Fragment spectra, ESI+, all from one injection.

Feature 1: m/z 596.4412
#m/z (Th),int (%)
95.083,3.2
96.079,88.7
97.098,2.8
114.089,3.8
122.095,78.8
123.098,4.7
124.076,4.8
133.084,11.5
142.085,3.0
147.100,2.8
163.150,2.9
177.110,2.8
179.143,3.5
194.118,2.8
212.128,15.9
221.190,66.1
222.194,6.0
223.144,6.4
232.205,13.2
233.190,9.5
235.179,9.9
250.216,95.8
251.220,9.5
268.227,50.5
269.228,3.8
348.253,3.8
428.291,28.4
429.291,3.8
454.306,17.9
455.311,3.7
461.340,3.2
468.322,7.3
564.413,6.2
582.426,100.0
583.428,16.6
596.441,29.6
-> Candidate ion formulas, none certain: C34H63NO5P+ (100% of fragment height). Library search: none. It comes off at 9.7 min.

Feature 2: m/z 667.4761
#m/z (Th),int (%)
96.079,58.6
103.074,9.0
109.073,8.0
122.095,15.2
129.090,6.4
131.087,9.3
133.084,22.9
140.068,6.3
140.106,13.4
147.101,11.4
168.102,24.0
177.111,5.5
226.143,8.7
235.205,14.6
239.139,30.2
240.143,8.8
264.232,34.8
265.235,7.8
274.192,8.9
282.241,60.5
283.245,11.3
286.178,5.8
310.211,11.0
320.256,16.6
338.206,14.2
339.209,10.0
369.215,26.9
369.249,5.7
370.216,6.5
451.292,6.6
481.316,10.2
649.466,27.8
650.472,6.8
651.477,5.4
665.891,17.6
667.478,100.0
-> Losses from the precursor: H2O to 649.466. Candidate ion formulas, none certain: C39H63N4O5+ (92% of fragment height); C44H63N2O3+ (92% of fragment height). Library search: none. It comes off at 9.7 min.

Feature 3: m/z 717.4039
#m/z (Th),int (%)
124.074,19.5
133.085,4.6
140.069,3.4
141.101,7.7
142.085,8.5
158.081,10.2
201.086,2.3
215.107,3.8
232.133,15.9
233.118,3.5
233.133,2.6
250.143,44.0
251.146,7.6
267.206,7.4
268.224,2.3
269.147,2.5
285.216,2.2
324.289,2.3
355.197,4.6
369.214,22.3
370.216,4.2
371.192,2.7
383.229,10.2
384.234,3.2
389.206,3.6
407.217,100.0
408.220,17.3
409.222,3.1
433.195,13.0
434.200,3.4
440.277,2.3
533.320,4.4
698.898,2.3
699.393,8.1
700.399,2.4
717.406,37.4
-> Candidate ion formulas, none certain: C37H57N4O10+ (100% of fragment height). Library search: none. It comes off at 9.8 min.

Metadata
Organism or sample type: Xenorhabdus
MS platform: impact
Preparation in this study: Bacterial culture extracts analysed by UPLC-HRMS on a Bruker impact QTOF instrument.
Title: Xenorhabdus Photorhabdus GoetheUni
MassIVE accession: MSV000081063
